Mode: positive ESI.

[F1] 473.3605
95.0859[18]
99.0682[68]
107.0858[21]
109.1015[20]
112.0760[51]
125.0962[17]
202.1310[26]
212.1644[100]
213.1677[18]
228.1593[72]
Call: Small ions: 125.0962 C8H13O+, 112.0760 C6H10NO+, 109.1015 C8H13+, 107.0858 C8H11+, 95.0859 C7H11+. Observed at 305 s.

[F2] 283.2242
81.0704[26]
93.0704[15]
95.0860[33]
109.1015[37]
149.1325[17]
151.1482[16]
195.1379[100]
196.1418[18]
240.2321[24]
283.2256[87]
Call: Composition C15H32NaO3+; not identified further. Another ion of the same compound would help confirm this. Observed at 307 s.

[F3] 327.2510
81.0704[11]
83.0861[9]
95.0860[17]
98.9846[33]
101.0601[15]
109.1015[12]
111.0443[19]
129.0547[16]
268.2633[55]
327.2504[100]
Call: Small ions: 111.0443 C6H7O2+, 109.1015 C8H13+, 101.0601 C5H9O2+, 95.0860 C7H11+, 83.0861 C6H11+, 81.0704 C6H9+. Observed at 308 s.

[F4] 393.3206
85.1017[21] C6H13+
89.0602[100]
90.0635[5]
97.1016[4]
133.0860[44]
151.0966[3]
177.1122[7]
239.1487[9] C10H23O6+ (C11H22 lost)
393.3185[3] C21H45O6+ precursor
Call: [M+H]+ of C21H44O6; a weak lead is 2-[2-[2-[2-(2-undecoxyethoxy)ethoxy]ethoxy]ethoxy]ethanol, CCCCCCCCCCCOCCOCCOCCOCCOCCO or something close to it. Class: Organooxygen compounds. Observed at 310 s.
Candidates for C21H44O6 [M+H]+, with the chance of each: 2-[2-[2-[2-(2-undecoxyethoxy)ethoxy]ethoxy]ethoxy]ethanol, CCCCCCCCCCCOCCOCCOCCOCCOCCO, p=51% | CCCCCCCCC(C)COCCOCCOCCOCCOCCO, p=4% | CCCCCCCC(C)CCOCCOCCOCCOCCOCCO, p=3% | CCCCCCC(C)CCCOCCOCCOCCOCCOCCO, p=3% | none of these, p=39%

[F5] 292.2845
81.0705[5] C6H9+
85.1017[23] C6H13+
89.0602[82]
90.0635[5]
95.0860[5] C7H11+ (C9H27NO3 lost)
107.0706[100] C4H11O3+ (C12H27N lost)
108.0740[5]
149.0233[35]
275.2018[5]
275.2581[17] C16H35O3+ (NH3 lost)
Call: [M+NH4]+ of C16H34O3; a weak lead is 2-(2-dodecoxyethoxy)ethanol, CCCCCCCCCCCCOCCOCCO or something close to it. Class: Organooxygen compounds. Observed at 315 s.
Candidates for C16H34O3 [M+NH4]+, with the chance of each: 2-(2-dodecoxyethoxy)ethanol, CCCCCCCCCCCCOCCOCCO, p=50% | 2-[2-(10-methylundecoxy)ethoxy]ethanol, CC(C)CCCCCCCCCOCCOCCO, p=4% | 2-[2-(9-methylundecoxy)ethoxy]ethanol, CCC(C)CCCCCCCCOCCOCCO, p=3% | none of these, p=43%

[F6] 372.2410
85.1017[7] C6H13+
89.0602[38] C4H9O2+
95.0859[4]
107.0706[100] C4H11O3+
108.0738[5]
187.0269[3]
268.2632[24]
269.2665[8]
275.2578[29] C16H35O3+ (H3NO3S lost)
276.2612[6]
Call: Likely 2-(2-dodecoxyethoxy)ethyl hydrogen sulfate, CCCCCCCCCCCCOCCOCCOS(=O)(=O)O or a close isomer (C16H34O6S, [M+NH4]+). Class: Organic sulfuric acids and derivatives. Observed at 315 s.
Candidates for C16H34O6S [M+NH4]+, with the chance of each: 2-(2-dodecoxyethoxy)ethyl hydrogen sulfate, CCCCCCCCCCCCOCCOCCOS(=O)(=O)O, p=74% | none of these, p=26%

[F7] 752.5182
87.0446[26] C4H7O2+
89.0602[100] C4H9O2+
121.0649[14] C8H9O+
133.0860[64] C6H13O3+
147.0804[11] C10H11O+
177.1123[19] C8H17O4+
233.1896[20] C16H25O+
277.2159[28] C18H29O2+
399.1785[99]
400.1812[14]
Call: [M+NH4]+ of C38H70O13; best candidate, uncertain: CC(C)(C)CC(C)(C)c1ccc(OCCOCCOCCOCCOCCOCCOCCOCCOCCOCCOCCOCCO)cc1. Observed at 316 s.
Candidates for C38H70O13 [M+NH4]+, with the chance of each: CC(C)(C)CC(C)(C)c1ccc(OCCOCCOCCOCCOCCOCCOCCOCCOCCOCCOCCOCCO)cc1, p=55% | CCCCCCCCc1ccc(OCCOCCOCCOCCOCCOCCOCCOCCOCCOCCOCCOCCO)cc1, p=8% | none of these, p=37%

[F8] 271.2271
81.0705[44] C6H9+ (C10H22O3 lost)
83.0861[28] C6H11+ (C10H20O3 lost)
85.1017[34] C6H13+ (C10H18O3 lost)
95.0860[66] C7H11+ (C9H20O3 lost)
97.1016[33] C7H13+ (C9H18O3 lost)
109.1015[40] C8H13+ (C8H18O3 lost)
123.1170[23] C9H15+ (C7H16O3 lost)
254.2475[34]
255.2314[100]
271.2279[27] C16H31O3+ precursor
Call: Composition C16H31O3+; not identified further. Observed at 317 s.

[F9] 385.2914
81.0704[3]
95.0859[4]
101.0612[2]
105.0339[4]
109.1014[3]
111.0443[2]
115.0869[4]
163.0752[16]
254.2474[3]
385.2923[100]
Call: Composition C20H42NaO5+; not identified further. Another ion of the same compound would help confirm this. Observed at 321 s.

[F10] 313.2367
91.0547[93] C7H7+
95.0859[12] C7H11+
101.0600[14] C5H9O2+
105.0338[15] C7H5O+
111.0443[24] C6H7O2+
129.0547[21] C6H9O3+ (C12H24O lost)
147.0651[12] C6H11O4+ (C12H22 lost)
149.0233[40]
149.0596[100] C9H9O2+ (C9H24O2 lost)
313.2372[45] C18H33O4+ precursor
Call: Likely formula C18H32O4 ([M+H]+, ion C18H33O4+). This scan alone may not settle the call. Observed at 321 s.

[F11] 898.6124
85.1017[18] C6H13+
87.0446[36] C4H7O2+
89.0602[100] C4H9O2+
121.0650[10] C8H9O+
131.0703[12] C6H11O3+
133.0860[66] C6H13O3+
147.0803[9] C10H11O+
177.1122[19] C8H17O4+
247.2054[21] C17H27O+
291.2313[22] C19H31O2+
Call: [M+NH4]+ of C45H84O16; a weak lead is CCCCCCCCCc1ccc(OCCOCCOCCOCCOCCOCCOCCOCCOCCOCCOCCOCCOCCOCCOCCO)cc1 or something close to it. Observed at 322 s.
Candidates for C45H84O16 [M+NH4]+, with the chance of each: CCCCCCCCCc1ccc(OCCOCCOCCOCCOCCOCCOCCOCCOCCOCCOCCOCCOCCOCCOCCO)cc1, p=39% | CCC(C)CCC(CC)c1ccc(OCCOCCOCCOCCOCCOCCOCCOCCOCCOCCOCCOCCOCCOCCOCCO)cc1, p=4% | none of these, p=57%

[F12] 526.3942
89.0602[15] C4H9O2+
133.0859[9] C6H13O3+
227.2003[100] C14H27O2+
228.2036[18]
Call: Likely CCCCCCCCCCCC(=O)OCCOCCOCCOCCOCCOCCOCCO or a close isomer (C26H52O9, [M+NH4]+). Class: Fatty Acyls. Observed at 325 s.
Candidates for C26H52O9 [M+NH4]+, with the chance of each: CCCCCCCCCCCC(=O)OCCOCCOCCOCCOCCOCCOCCO, p=72% | none of these, p=28%

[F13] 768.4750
85.1017[15] C6H13+
87.0446[11] C4H7O2+
89.0602[100] C4H9O2+
117.0912[10] C6H13O2+
133.0859[56] C6H13O3+
177.1120[21] C8H17O4+
257.2470[9] C16H33O2+
671.4939[15] C34H71O12+ (H3NO3S lost)
672.5117[11]
688.5193[22]
Call: Likely formula C34H70O15S ([M+NH4]+, ion C34H74NO15S+). Observed at 328 s.
Candidates for C34H70O15S [M+NH4]+, with the chance of each: CCCCCCCCCCCCOCCOCCOCCOCCOCCOCCOCCOCCOCCOCCOCCOS(=O)(=O)O, p=47% | none of these, p=53%

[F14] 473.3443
85.1016[3] C6H13+
89.0602[22]
107.0705[1] C4H11O3+
133.0859[10]
177.1121[2]
195.1226[11] C8H19O5+
331.1927[2]
377.3257[20] C21H45O5+ (C3H5NaO2 lost)
378.3287[4]
473.3445[100] C24H50NaO7+ precursor
Call: [M+Na]+ of C24H50O7; a weak lead is Hexaethylene glycol monododecyl ether, CCCCCCCCCCCCOCCOCCOCCOCCOCCOCCO or something close to it. Class: Organooxygen compounds. Another ion of the same compound would help confirm this. Observed at 333 s.

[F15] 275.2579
85.1017[28] C6H13+ (C10H22O3 lost)
89.0602[100]
90.0635[5]
107.0706[76] C4H11O3+ (C12H24 lost)
108.0738[4]
Call: Likely 2-(2-dodecoxyethoxy)ethanol, CCCCCCCCCCCCOCCOCCO or a close isomer (C16H34O3, [M+H]+). Class: Organooxygen compounds. Observed at 335 s.
Candidates for C16H34O3 [M+H]+, with the chance of each: 2-(2-dodecoxyethoxy)ethanol, CCCCCCCCCCCCOCCOCCO, p=76% | none of these, p=24%

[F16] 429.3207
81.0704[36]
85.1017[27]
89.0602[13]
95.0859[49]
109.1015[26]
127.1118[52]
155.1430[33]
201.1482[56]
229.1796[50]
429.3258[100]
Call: Ranked ion formulas (unconfirmed): C24H45O6+, score 0.80. The first would be C24H44O6 as [M+H]+. Under C24H45O6+: fragments: 229.1796 C13H25O3+, 201.1482 C11H21O3+, 155.1430 C10H19O+, 127.1118 C8H15O+, 109.1015 C8H13+, 95.0859 C7H11+, 85.1017 C6H13+, 81.0704 C6H9+. Observed at 339 s.

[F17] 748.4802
89.0602[17] C4H9O2+
101.0601[22] C5H9O2+
111.0443[47] C6H7O2+
129.0547[35] C6H9O3+
147.0651[16] C6H11O4+
201.1120[100] C10H17O4+
273.1693[39] C14H25O5+
313.2369[75] C18H33O4+
401.2166[63] C20H33O8+
402.2199[15]
Call: Likely formula C38H66O13 ([M+NH4]+, ion C38H70NO13+). Observed at 341 s.

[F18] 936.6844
85.1017[14] C6H13+
87.0446[17] C4H7O2+
89.0602[100] C4H9O2+
90.0635[5]
97.1016[4] C7H13+
117.0912[11] C6H13O2+
131.0703[5] C6H11O3+
133.0859[50] C6H13O3+
177.1120[16] C8H17O4+
839.5704[5]
Call: [M+NH4]+ of C46H94O17; a weak lead is CCCCCCCCCCCCCCOCCOCCOCCOCCOCCOCCOCCOCCOCCOCCOCCOCCOCCOCCOCCOCCO or something close to it. Class: Organooxygen compounds. Observed at 342 s.
Candidates for C46H94O17 [M+NH4]+, with the chance of each: CCCCCCCCCCCCCCOCCOCCOCCOCCOCCOCCOCCOCCOCCOCCOCCOCCOCCOCCOCCOCCO, p=41% | none of these, p=59%

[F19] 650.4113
85.1017[14] C6H13+
87.0446[13] C4H7O2+
89.0602[100] C4H9O2+
133.0859[60] C6H13O3+
177.1120[21] C8H17O4+
271.2628[9] C17H35O2+
307.2627[10] C20H35O2+
553.4306[30] C29H61O9+ (H3NO3S lost)
554.4335[13]
570.4570[18]
Call: [M+NH4]+ of C29H60O12S; a weak lead is CCCCCCCCCCCCCOCCOCCOCCOCCOCCOCCOCCOCCOS(=O)(=O)O or something close to it. Observed at 344 s.
Candidates for C29H60O12S [M+NH4]+, with the chance of each: CCCCCCCCCCCCCOCCOCCOCCOCCOCCOCCOCCOCCOS(=O)(=O)O, p=40% | none of these, p=60%

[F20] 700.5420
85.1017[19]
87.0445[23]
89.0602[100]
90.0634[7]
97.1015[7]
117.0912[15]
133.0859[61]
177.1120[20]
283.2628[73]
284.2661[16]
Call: Small ions: 117.0912 C6H13O2+, 97.1015 C7H13+, 89.0602 C4H9O2+, 87.0445 C4H7O2+, 85.1017 C6H13+. Possible markers: 89.0602 (polyethylene glycol unit). Observed at 345 s.

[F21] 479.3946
85.1017[16] C6H13+
87.0446[5] C4H7O2+
89.0602[100]
90.0634[5]
133.0860[51]
134.0893[4]
177.1120[12]
239.1487[10] C10H23O6+
283.1751[4]
435.3677[15] C24H51O6+ (C2H4O lost)
Call: [M+H]+ of C26H54O7; a weak lead is 3,6,9,12,15,18-Hexaoxadotriacontan-1-ol, CCCCCCCCCCCCCCOCCOCCOCCOCCOCCOCCO or something close to it. Class: Organooxygen compounds. Observed at 347 s.
Candidates for C26H54O7 [M+H]+, with the chance of each: 3,6,9,12,15,18-Hexaoxadotriacontan-1-ol, CCCCCCCCCCCCCCOCCOCCOCCOCCOCCOCCO, p=57% | none of these, p=43%

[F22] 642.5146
85.1017[15] C6H13+
87.0446[7] C4H7O2+
89.0602[100] C4H9O2+
90.0635[5]
97.1016[5] C7H13+
117.0912[6] C6H13O2+
133.0860[58] C6H13O3+
177.1120[19] C8H17O4+
299.2939[5] C19H39O2+
625.4881[6] C33H69O10+ (NH3 lost)
Call: [M+NH4]+ of C33H68O10; a weak lead is CCCCCCCCCCCCCCCOCCOCCOCCOCCOCCOCCOCCOCCOCCO or something close to it. Class: Organooxygen compounds. Observed at 352 s.
Candidates for C33H68O10 [M+NH4]+, with the chance of each: CCCCCCCCCCCCCCCOCCOCCOCCOCCOCCOCCOCCOCCOCCO, p=52% | none of these, p=48%

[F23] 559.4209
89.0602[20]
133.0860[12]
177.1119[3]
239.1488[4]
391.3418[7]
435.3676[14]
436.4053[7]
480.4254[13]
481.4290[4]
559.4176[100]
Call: Small ions: 89.0602 C4H9O2+. Possible markers: 89.0602 (polyethylene glycol unit). Observed at 354 s.

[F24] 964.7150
85.1017[11] C6H13+
87.0445[22] C4H7O2+
89.0602[100] C4H9O2+
93.0380[5]
117.0912[12] C6H13O2+
119.0524[7]
131.0703[5] C6H11O3+
133.0859[52] C6H13O3+
177.1118[15] C8H17O4+
227.2003[24] C14H27O2+
Call: [M+NH4]+ of C48H98O17; a weak lead is CCCCCCCCCCCCCCCCOCCOCCOCCOCCOCCOCCOCCOCCOCCOCCOCCOCCOCCOCCOCCOCCO or something close to it. Class: Organooxygen compounds. Observed at 357 s.
Candidates for C48H98O17 [M+NH4]+, with the chance of each: CCCCCCCCCCCCCCCCOCCOCCOCCOCCOCCOCCOCCOCCOCCOCCOCCOCCOCCOCCOCCOCCO, p=59% | none of these, p=41%

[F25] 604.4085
85.1017[14] C6H13+
89.0602[100] C4H9O2+
133.0859[70] C6H13O3+
177.1121[28] C8H17O4+
283.1747[15] C12H27O7+
285.2786[10] C18H37O2+
479.3935[48] C26H55O7+ (C2H7NO3S lost)
480.4096[16]
524.4515[87]
525.4549[32]
Call: Best ion formula, uncertain: C28H62NO10S+. The call may need more than this one scan. Observed at 359 s.
Candidates for C28H58O10S [M+NH4]+, with the chance of each: CCCCCCCCCCCCCCCCOCCOCCOCCOCCOCCOCCOS(=O)(=O)O, p=42% | none of these, p=58%

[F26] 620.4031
85.1017[16] C6H13+
89.0602[100] C4H9O2+
117.0912[6] C6H13O2+
133.0859[59] C6H13O3+
177.1120[20] C8H17O4+
285.2785[7] C18H37O2+
327.2009[11]
523.4200[37] C28H59O8+ (H3NO3S lost)
524.4233[14]
540.4467[12]
Call: Likely CCCCCCCCCCCCCCOCCOCCOCCOCCOCCOCCOCCOS(=O)(=O)O or a close isomer (C28H58O11S, [M+NH4]+). Class: Organic sulfuric acids and derivatives. Observed at 359 s.
Candidates for C28H58O11S [M+NH4]+, with the chance of each: CCCCCCCCCCCCCCOCCOCCOCCOCCOCCOCCOCCOS(=O)(=O)O, p=71% | none of these, p=29%

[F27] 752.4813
85.1017[15] C6H13+
89.0602[100] C4H9O2+
117.0912[9] C6H13O2+
133.0859[57] C6H13O3+
177.1120[20] C8H17O4+
285.2783[8] C18H37O2+
655.4982[15] C34H71O11+ (H3NO3S lost)
656.5253[21]
672.5246[19]
673.5287[8]
Call: [M+NH4]+ of C34H70O14S; a weak lead is CCCCCCCCCCCCCCOCCOCCOCCOCCOCCOCCOCCOCCOCCOCCOS(=O)(=O)O or something close to it. Observed at 362 s.
Candidates for C34H70O14S [M+NH4]+, with the chance of each: CCCCCCCCCCCCCCOCCOCCOCCOCCOCCOCCOCCOCCOCCOCCOS(=O)(=O)O, p=55% | none of these, p=45%

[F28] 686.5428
85.1017[17] C6H13+
87.0445[11] C4H7O2+
89.0602[100] C4H9O2+
90.0634[6]
97.1015[6] C7H13+
117.0912[10] C6H13O2+
133.0860[56] C6H13O3+
134.0892[4]
177.1120[20] C8H17O4+
299.2943[4] C19H39O2+
Call: [M+NH4]+ of C35H72O11; a weak lead is CCCCCCCCCCCCCCCOCCOCCOCCOCCOCCOCCOCCOCCOCCOCCO or something close to it. Class: Organooxygen compounds. Observed at 377 s.
Candidates for C35H72O11 [M+NH4]+, with the chance of each: CCCCCCCCCCCCCCCOCCOCCOCCOCCOCCOCCOCCOCCOCCOCCO, p=62% | none of these, p=38%

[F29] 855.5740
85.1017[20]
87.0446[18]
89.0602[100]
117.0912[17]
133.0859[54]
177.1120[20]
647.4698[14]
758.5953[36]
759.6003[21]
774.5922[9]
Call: Small ions: 117.0912 C6H13O2+, 89.0602 C4H9O2+, 87.0446 C4H7O2+, 85.1017 C6H13+. Possible markers: 89.0602 (polyethylene glycol unit). Observed at 380 s.

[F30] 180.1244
95.0608[39] C5H7N2+ (C3H7N3 lost)
97.0765[44] C5H9N2+ (C3H5N3 lost)
112.0873[49] C5H10N3+ (C3H4N2 lost)
116.9721[97]
122.0715[42] C6H8N3+ (C2H6N2 lost)
137.0821[100] C6H9N4+ (C2H5N lost)
138.1024[72] C7H12N3+ (CH2N2 lost)
139.0976[69] C6H11N4+ (C2H3N lost)
139.9879[53]
180.1243[55] C8H14N5+ precursor
Call: Best ion formula, uncertain: C8H14N5+. Observed at 426 s.

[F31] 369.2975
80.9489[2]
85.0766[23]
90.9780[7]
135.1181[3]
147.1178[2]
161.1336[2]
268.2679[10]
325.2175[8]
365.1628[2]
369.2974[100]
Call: Composition C20H42NaO4+; not identified further. Another ion of the same compound would help confirm this. Observed at 450 s.

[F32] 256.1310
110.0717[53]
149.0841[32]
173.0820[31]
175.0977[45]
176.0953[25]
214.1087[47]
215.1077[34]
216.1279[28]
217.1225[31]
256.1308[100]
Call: Unknown. Observed at 459 s.

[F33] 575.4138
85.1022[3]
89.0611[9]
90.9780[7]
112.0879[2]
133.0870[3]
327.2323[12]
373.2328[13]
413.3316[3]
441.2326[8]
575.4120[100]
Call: Best ion formula, uncertain: C29H60NaO9+. Another ion of the same compound would help confirm this. Observed at 462 s.

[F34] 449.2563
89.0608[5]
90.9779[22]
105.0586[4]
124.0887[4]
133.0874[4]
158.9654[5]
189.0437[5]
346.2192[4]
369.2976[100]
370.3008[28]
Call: Ranked ion formulas (unconfirmed): C20H44NaO5P2+, score 0.17. Observed at 469 s.

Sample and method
Study organism: Bike
Acquired on: Q Exactive
Preparation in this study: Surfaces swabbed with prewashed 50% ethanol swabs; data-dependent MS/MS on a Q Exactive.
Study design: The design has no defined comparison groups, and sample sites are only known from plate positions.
Run details: material: swab of bike, helmet or lock surface; setting: bike and helmet surfaces; extract: 50% ethanol swab
Title: Wide MS Course Human Habitat Group 1
